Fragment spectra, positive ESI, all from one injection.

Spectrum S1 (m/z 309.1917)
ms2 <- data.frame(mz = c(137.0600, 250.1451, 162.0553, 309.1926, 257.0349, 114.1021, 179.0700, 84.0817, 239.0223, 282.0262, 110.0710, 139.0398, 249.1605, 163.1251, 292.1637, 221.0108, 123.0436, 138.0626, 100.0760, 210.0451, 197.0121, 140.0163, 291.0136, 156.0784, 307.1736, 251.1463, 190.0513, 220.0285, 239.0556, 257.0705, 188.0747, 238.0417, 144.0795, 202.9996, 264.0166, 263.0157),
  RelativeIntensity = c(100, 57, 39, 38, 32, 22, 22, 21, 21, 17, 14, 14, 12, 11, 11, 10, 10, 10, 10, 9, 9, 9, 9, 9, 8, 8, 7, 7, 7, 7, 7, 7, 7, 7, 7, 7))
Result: Likely formula C15H24N4O3 ([M+H]+, ion C15H25N4O3+). A better scan would help confirm this. Eluted at 1.6 min.
Possible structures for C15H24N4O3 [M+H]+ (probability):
  COc1cc(CCC(=O)NCCCCNC(=N)N)ccc1O (in silico) (13%)
  COc1ccc(CCC(=O)NCCCCNC(=N)N)cc1O (in silico) (4%)
  not listed (83%)
Peak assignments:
  84.0817 C5H10N+
  100.0760 C5H10NO+
  110.0710 C5H8N3+
  114.1021 C5H12N3+
  123.0436 C7H7O2+
  137.0600 C8H9O2+
  139.0398 C7H7O3+
  156.0784 C6H10N3O2+
  162.0553 C9H8NO2+
  163.1251 C10H15N2+
  179.0700 C10H11O3+
  249.1605 C14H21N2O2+ (loss of CH4N2O)
  250.1451 C14H20NO3+ (loss of CH5N3)
  292.1637 C15H22N3O3+ (loss of NH3)
  309.1926 C15H25N4O3+ (precursor)

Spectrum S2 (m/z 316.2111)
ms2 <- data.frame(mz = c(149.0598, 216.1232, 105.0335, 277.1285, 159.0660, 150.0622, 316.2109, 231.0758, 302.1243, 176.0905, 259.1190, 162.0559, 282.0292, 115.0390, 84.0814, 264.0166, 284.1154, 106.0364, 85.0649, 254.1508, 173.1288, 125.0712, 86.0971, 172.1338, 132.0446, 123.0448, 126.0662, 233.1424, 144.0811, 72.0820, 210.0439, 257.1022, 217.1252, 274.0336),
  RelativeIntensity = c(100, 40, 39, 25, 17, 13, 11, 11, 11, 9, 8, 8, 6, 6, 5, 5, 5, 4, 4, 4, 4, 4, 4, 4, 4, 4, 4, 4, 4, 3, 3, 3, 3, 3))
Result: [M+H]+ of C16H29NO5; a weak lead is COC(=O)CCC(=O)OCCN1C(C)(C)CC(O)CC1(C)C or something close to it. Eluted at 1.5 min.
Possible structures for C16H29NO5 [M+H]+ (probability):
  COC(=O)CCC(=O)OCCN1C(C)(C)CC(O)CC1(C)C (41%)
  C=C(CC(=O)OC)OOCCN1C(C)(C)CC(O)CC1(C)C (7%)
  COC(=O)CCC(=O)OCCN1C(C)(C)CCC(O)C1(C)C (5%)
  not listed (47%)
Peak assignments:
  84.0814 C5H10N+
  85.0649 C5H9O+
  105.0335 C7H5O+
  115.0390 C5H7O3+
  149.0598 C9H9O2+
  159.0660 C7H11O4+
  162.0559 C9H8NO2+
  176.0905 C7H14NO4+
  216.1232 C10H18NO4+
  316.2109 C16H30NO5+ (precursor)

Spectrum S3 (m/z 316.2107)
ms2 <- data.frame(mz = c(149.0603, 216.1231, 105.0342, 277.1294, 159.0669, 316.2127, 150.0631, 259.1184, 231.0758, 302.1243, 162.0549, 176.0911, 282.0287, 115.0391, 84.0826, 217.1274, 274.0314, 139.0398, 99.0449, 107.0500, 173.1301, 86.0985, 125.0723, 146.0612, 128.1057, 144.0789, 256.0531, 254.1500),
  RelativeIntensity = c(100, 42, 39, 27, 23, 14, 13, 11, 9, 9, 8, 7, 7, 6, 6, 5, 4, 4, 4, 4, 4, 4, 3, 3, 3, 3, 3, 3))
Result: [M+H]+ of C16H29NO5; a weak lead is COC(=O)CCC(=O)OCCN1C(C)(C)CC(O)CC1(C)C or something close to it. Eluted at 1.5 min.
Possible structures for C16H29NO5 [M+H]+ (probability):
  COC(=O)CCC(=O)OCCN1C(C)(C)CC(O)CC1(C)C (41%)
  C=C(CC(=O)OC)OOCCN1C(C)(C)CC(O)CC1(C)C (7%)
  COC(=O)CCC(=O)OCCN1C(C)(C)CCC(O)C1(C)C (5%)
  not listed (47%)
Peak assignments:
  84.0826 C5H10N+
  99.0449 C5H7O2+
  105.0342 C7H5O+
  115.0391 C5H7O3+
  139.0398 C7H7O3+
  149.0603 C9H9O2+
  159.0669 C7H11O4+
  162.0549 C9H8NO2+
  176.0911 C7H14NO4+
  216.1231 C10H18NO4+
  316.2127 C16H30NO5+ (precursor)

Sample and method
Sample origin: Homo sapiens
Mass spectrometer: impact
Method: C18 reverse phase, positive ESI, Bruker Maxis Impact
Clinical group: healthy
Extract: methanol-water (1:1)
Material: feces
Study: SEED Grants - - Fecal
